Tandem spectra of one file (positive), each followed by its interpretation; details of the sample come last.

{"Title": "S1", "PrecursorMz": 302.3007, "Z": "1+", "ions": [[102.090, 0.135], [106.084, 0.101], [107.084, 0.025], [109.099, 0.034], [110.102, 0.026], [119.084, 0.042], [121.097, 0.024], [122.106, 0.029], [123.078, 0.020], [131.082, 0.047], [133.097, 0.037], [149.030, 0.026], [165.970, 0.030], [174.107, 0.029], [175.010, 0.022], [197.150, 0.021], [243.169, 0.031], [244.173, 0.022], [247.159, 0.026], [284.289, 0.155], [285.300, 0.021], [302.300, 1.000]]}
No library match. No confident formula. Losses from the precursor: H2O to 284.289. tR 508 s. Collision energy 22.

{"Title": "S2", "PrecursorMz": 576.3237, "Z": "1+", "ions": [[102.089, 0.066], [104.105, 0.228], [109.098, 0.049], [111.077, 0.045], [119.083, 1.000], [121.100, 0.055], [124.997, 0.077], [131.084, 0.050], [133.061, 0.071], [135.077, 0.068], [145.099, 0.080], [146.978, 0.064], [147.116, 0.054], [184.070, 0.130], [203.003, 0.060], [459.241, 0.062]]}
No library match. No confident formula. Small ions: 147.116 C11H15+, 121.100 C9H13+, 104.105 C5H14NO+. Possible markers: 104.105 (choline). tR 609 s. Collision energy 44.

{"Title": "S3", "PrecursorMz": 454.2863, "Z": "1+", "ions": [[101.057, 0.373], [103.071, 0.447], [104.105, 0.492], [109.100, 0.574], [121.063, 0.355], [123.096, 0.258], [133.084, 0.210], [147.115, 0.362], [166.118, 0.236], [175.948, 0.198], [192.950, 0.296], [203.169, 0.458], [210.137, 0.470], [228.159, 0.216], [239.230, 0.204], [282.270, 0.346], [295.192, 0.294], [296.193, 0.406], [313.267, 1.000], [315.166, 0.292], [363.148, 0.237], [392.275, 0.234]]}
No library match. No confident formula. Losses from the precursor: C2H8NO4P to 313.267. Small ions: 147.115 C11H15+, 109.100 C8H13+. tR 540 s. Collision energy 34.

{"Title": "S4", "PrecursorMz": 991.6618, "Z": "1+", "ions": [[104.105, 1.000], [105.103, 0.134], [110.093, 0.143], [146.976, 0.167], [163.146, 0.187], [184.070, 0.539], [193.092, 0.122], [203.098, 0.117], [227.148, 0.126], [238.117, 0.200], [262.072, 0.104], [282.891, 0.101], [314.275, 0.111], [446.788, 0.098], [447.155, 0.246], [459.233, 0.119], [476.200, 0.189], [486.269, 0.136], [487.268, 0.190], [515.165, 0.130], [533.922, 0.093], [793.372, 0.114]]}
Probably LPC 16:0, C24H50NO7P, as [2M+H]+. This ion alone may not settle the call. Estimated probability 0.76. tR 586 s. Collision energy 77.

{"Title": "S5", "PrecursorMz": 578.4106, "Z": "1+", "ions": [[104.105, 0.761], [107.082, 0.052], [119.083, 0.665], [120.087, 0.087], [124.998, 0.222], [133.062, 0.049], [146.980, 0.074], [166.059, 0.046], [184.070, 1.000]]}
Ion formula C30H61NO7P+; adduct and structure open. A better scan would help confirm this. tR 601 s. Collision energy 44.

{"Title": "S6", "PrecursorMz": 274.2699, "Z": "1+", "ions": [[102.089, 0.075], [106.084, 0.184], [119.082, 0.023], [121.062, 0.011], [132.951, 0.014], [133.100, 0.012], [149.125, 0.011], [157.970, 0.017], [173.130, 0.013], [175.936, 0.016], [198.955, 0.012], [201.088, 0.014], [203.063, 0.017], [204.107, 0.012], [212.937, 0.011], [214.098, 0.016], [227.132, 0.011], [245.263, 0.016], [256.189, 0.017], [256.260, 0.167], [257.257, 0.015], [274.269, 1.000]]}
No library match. No confident formula. Losses from the precursor: H2O to 256.260. tR 502 s. Collision energy 19.

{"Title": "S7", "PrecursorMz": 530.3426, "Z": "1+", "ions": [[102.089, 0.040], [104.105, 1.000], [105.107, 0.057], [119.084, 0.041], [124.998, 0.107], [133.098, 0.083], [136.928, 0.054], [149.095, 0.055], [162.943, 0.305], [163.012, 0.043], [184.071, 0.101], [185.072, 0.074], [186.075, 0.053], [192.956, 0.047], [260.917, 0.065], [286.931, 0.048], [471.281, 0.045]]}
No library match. No confident formula. Small ions: 149.095 C10H13O+, 104.105 C5H14NO+. Possible markers: 104.105 (choline). tR 576 s. Collision energy 40.

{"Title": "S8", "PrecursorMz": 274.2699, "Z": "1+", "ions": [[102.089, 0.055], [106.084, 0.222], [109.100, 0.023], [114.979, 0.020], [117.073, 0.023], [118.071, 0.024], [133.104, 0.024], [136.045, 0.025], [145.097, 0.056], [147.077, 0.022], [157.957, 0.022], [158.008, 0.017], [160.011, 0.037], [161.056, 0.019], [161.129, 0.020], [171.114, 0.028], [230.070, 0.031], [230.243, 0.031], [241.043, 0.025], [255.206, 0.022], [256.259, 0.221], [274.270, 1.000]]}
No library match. No confident formula. Losses from the precursor: H2O to 256.259. tR 609 s. Collision energy 19.

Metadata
Organism or sample type: Homo sapiens
Instrument: Agilent 6550 QTOF
Clinical group: unexplained infertility
Method: RPLC positive mode
Material: follicular fluid
Sample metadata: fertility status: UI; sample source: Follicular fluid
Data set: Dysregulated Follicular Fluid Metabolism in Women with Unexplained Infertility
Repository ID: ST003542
